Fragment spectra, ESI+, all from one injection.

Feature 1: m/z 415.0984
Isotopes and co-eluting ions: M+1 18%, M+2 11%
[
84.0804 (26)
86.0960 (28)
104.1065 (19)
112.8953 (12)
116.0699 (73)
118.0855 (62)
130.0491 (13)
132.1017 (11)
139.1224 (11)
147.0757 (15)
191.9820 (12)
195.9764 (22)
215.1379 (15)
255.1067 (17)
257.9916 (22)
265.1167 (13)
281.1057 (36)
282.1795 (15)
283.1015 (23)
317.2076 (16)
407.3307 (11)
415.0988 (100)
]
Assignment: Fragments with one fitting formula: 147.0757 C5H11N2O3+, 139.1224 C8H15N2+, 132.1017 C6H14NO2+, 130.0491 C5H8NO3+, 118.0855 C5H12NO2+, 116.0699 C5H10NO2+, 104.1065 C5H14NO+, 86.0960 C5H12N+, 84.0804 C5H10N+. No formula scored well. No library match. RT = 39 s CE 27.

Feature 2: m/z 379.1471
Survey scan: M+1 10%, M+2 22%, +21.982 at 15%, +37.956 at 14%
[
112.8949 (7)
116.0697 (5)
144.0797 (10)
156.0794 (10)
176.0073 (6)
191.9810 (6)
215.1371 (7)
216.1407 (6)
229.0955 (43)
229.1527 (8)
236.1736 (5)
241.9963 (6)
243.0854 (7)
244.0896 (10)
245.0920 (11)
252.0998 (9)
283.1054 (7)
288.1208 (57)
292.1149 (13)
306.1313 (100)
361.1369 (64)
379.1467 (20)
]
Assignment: Fragments with one fitting formula: 156.0794 C11H10N+, 144.0797 C10H10N+, 116.0697 C5H10NO2+. No formula scored well. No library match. RT = 38 s CE 27.

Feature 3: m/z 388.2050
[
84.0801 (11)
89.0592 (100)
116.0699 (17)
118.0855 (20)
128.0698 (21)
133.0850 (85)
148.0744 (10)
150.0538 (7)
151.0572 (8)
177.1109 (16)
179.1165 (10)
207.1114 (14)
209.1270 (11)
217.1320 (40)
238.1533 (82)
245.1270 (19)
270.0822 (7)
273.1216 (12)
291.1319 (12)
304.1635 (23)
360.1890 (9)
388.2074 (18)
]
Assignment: Fragments with one fitting formula: 133.0850 C6H13O3+, 128.0698 C6H10NO2+, 118.0855 C5H12NO2+, 116.0699 C5H10NO2+, 89.0592 C4H9O2+, 84.0801 C5H10N+. No formula scored well. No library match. The spectrum may be mixed. RT = 35 s CE 27.

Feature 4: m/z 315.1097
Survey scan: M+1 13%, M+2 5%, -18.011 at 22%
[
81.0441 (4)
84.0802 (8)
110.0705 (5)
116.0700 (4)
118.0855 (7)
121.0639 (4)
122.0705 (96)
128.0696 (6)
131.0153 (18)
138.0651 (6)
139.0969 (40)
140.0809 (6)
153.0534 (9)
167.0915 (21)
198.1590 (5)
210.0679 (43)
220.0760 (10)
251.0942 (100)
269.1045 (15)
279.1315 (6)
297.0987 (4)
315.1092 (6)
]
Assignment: Fragments with one fitting formula: 167.0915 C7H11N4O+, 153.0534 C8H9O3+, 140.0809 C6H10N3O+, 139.0969 C6H11N4+, 138.0651 C6H8N3O+, 128.0696 C6H10NO2+, 122.0705 C6H8N3+, 118.0855 C5H12NO2+, 84.0802 C5H10N+. No formula scored well. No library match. RT = 36 s CE 27.

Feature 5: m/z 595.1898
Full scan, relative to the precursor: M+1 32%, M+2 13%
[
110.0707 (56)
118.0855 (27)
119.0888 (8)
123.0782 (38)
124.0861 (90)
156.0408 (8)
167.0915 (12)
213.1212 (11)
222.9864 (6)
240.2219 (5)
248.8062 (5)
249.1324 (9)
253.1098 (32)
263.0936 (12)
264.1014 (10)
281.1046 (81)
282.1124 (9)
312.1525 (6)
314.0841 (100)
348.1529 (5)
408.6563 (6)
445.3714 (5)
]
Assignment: Fragments with one fitting formula: 124.0861 C6H10N3+, 118.0855 C5H12NO2+, 110.0707 C5H8N3+. No formula scored well. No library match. RT = 36 s CE 27.

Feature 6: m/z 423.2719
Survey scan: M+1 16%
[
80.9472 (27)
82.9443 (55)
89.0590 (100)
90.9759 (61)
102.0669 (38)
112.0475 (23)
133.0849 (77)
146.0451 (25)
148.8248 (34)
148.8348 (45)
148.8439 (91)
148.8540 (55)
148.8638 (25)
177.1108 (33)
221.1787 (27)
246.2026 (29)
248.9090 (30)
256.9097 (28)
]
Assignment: Fragments with one fitting formula: 146.0451 C6H4N5+, 133.0849 C6H13O3+, 89.0590 C4H9O2+. No formula scored well. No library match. RT = 21 s CE 27.

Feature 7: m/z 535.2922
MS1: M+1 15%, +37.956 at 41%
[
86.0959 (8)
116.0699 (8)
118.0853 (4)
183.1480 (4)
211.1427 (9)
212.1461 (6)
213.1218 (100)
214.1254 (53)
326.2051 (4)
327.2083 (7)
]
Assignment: Fragments with one fitting formula: 116.0699 C5H10NO2+, 86.0959 C5H12N+. No formula scored well. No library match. RT = 37 s CE 27.

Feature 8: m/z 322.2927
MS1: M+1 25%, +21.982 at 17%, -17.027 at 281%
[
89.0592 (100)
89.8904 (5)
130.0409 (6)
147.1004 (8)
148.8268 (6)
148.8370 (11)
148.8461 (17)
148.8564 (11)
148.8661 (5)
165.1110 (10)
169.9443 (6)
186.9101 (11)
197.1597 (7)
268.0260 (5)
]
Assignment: Fragments with one fitting formula: 89.0592 C4H9O2+. No formula scored well. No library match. RT = 10 s CE 27.

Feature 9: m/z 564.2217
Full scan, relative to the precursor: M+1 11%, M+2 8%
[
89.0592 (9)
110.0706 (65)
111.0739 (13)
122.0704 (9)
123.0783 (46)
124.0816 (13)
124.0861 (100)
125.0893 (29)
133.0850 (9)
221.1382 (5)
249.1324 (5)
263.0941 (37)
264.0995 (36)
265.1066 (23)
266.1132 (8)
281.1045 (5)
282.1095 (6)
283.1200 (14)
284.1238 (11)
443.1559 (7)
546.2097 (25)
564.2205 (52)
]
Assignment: Fragments with one fitting formula: 133.0850 C6H13O3+, 124.0861 C6H10N3+, 122.0704 C6H8N3+, 110.0706 C5H8N3+, 89.0592 C4H9O2+. No formula scored well. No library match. RT = 34 s CE 27.

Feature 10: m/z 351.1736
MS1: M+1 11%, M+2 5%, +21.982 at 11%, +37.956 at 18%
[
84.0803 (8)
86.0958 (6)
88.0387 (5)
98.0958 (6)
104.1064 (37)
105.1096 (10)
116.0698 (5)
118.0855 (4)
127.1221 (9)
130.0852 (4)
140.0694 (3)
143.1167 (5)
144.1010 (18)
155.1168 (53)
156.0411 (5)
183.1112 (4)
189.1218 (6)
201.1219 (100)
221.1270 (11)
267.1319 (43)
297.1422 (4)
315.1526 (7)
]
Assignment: Fragments with one fitting formula: 155.1168 C8H15N2O+, 144.1010 C7H14NO2+, 127.1221 C7H15N2+, 104.1064 C5H14NO+, 98.0958 C6H12N+, 88.0387 C3H6NO2+, 86.0958 C5H12N+, 84.0803 C5H10N+. No formula scored well. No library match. RT = 38 s CE 27.

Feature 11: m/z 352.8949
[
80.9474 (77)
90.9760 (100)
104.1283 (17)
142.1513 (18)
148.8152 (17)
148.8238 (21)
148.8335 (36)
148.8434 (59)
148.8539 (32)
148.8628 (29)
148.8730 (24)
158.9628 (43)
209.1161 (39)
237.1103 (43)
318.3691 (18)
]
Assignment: Likely inorganic or metal-containing ion. (p = 0.80). RT = 26 s CE 27.

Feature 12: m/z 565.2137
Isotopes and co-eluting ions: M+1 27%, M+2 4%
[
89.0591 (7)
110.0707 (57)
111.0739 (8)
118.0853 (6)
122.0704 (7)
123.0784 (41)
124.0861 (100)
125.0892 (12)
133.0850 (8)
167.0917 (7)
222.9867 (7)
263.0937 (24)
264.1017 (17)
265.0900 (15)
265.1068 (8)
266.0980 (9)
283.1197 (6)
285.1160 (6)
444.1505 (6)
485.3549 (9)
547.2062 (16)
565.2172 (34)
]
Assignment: Fragments with one fitting formula: 167.0917 C7H11N4O+, 133.0850 C6H13O3+, 124.0861 C6H10N3+, 122.0704 C6H8N3+, 118.0853 C5H12NO2+, 110.0707 C5H8N3+, 89.0591 C4H9O2+. No formula scored well. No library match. RT = 36 s CE 27.

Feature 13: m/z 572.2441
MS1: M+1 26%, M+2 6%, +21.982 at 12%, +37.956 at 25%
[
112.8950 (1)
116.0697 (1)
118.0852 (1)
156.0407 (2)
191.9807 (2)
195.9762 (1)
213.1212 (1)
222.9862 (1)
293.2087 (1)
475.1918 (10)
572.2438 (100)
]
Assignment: Fragments with one fitting formula: 118.0852 C5H12NO2+, 116.0697 C5H10NO2+. No formula scored well. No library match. RT = 39 s CE 27.

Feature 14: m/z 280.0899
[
84.0803 (19) C5H10N+
86.0959 (13) C5H12N+
102.0907 (17) C5H12NO+
104.1064 (58) C5H14NO+
116.0700 (9) C5H10NO2+
117.0730 (4)
118.0854 (6) C5H12NO2+
120.0800 (10) C8H10N+
130.0854 (52) C6H12NO2+
136.0746 (5) C8H10NO+
137.0780 (7)
150.0901 (3)
162.1113 (13) C7H16NO3+
163.1147 (20)
196.0954 (8)
216.1215 (16)
221.0169 (100) C5H11NaO6P+ loss of C3H9N
234.1320 (7)
244.1159 (11)
262.1269 (8)
280.0894 (6) precursor
]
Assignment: [M+Na]+ of C8H20NO6P; probably Glycero-3-phosphocholine, C[N+](C)(C)CCOP(=O)([O-])OCC(O)CO or a near isomer. (p = 0.72) The spectrum may be mixed. RT = 36 s CE 27.
Candidates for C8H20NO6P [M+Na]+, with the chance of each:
Glycero-3-phosphocholine, C[N+](C)(C)CCOP(=O)([O-])OCC(O)CO: 0.36
beta-glycerylphosphocholine, C[N+](C)(C)CCOP(=O)([O-])OC(CO)CO: 0.07
other: 0.57

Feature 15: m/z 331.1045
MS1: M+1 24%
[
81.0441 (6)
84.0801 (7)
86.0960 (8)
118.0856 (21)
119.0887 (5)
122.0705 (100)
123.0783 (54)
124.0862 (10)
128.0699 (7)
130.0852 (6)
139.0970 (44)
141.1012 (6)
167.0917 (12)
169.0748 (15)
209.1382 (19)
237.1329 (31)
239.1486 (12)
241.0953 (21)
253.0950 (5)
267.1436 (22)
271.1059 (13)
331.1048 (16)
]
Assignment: Fragments with one fitting formula: 167.0917 C7H11N4O+, 141.1012 C7H13N2O+, 139.0970 C6H11N4+, 130.0852 C6H12NO2+, 128.0699 C6H10NO2+, 124.0862 C6H10N3+, 122.0705 C6H8N3+, 118.0856 C5H12NO2+, 86.0960 C5H12N+, 84.0801 C5H10N+, 81.0441 C4H5N2+. No formula scored well. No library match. RT = 36 s CE 27.

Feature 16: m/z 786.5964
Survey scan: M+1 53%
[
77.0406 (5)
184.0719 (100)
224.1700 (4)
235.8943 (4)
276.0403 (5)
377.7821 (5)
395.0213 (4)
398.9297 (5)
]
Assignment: A weak lead: PC 36:3, C44H82NO8P, [M+H]+. The selected precursor is its M+2 isotope peak. (p = 0.53). RT = 20 s CE 27.

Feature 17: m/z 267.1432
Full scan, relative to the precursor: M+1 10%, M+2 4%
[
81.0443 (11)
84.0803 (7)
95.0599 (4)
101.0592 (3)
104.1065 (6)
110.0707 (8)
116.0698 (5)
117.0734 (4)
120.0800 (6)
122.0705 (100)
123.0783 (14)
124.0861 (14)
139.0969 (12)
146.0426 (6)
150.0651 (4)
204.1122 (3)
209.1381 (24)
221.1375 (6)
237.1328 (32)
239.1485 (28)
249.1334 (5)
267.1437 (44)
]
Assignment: Fragments with one fitting formula: 139.0969 C6H11N4+, 124.0861 C6H10N3+, 122.0705 C6H8N3+, 120.0800 C8H10N+, 116.0698 C5H10NO2+, 110.0707 C5H8N3+, 104.1065 C5H14NO+, 84.0803 C5H10N+, 81.0443 C4H5N2+. No formula scored well. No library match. RT = 35 s CE 27.

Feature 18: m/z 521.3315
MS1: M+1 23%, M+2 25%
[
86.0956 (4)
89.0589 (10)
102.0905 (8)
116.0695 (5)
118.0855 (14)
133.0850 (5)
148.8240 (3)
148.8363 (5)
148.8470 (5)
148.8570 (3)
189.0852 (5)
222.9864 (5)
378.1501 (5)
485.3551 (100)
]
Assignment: Fragments with one fitting formula: 133.0850 C6H13O3+, 118.0855 C5H12NO2+, 102.0905 C5H12NO+, 89.0589 C4H9O2+. No formula scored well. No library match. RT = 37 s CE 27.

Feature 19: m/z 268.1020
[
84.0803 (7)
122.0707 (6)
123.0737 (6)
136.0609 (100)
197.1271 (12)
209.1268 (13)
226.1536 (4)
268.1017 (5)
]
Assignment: Fragments with one fitting formula: 136.0609 C5H6N5+, 122.0707 C6H8N3+. No formula scored well. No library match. The spectrum may be mixed. RT = 38 s CE 27.

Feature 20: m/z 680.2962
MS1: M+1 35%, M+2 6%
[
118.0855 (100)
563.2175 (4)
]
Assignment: Fragments with one fitting formula: 118.0855 C5H12NO2+. No formula scored well. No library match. RT = 36 s CE 27.

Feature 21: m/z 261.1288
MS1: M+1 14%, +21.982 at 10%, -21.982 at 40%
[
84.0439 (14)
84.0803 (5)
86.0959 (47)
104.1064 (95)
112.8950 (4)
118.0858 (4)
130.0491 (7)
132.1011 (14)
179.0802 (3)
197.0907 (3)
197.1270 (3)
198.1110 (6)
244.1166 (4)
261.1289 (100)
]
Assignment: No formula scored well. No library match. RT = 37 s CE 27.

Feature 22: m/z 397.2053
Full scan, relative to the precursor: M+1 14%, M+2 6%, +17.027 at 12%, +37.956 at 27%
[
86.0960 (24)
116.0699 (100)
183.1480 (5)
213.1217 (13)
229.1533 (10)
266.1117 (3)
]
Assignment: Fragments with one fitting formula: 116.0699 C5H10NO2+, 86.0960 C5H12N+. No formula scored well. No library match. RT = 38 s CE 27.

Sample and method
Species: Helicoverpa armigera
Instrument: Thermo Fusion Tribrid Orbitrap
Treatment: artificial diet (control)
Material: whole larvae
Medium: artificial diet
Method: positive mode
Time: late response (48 h)
Sample: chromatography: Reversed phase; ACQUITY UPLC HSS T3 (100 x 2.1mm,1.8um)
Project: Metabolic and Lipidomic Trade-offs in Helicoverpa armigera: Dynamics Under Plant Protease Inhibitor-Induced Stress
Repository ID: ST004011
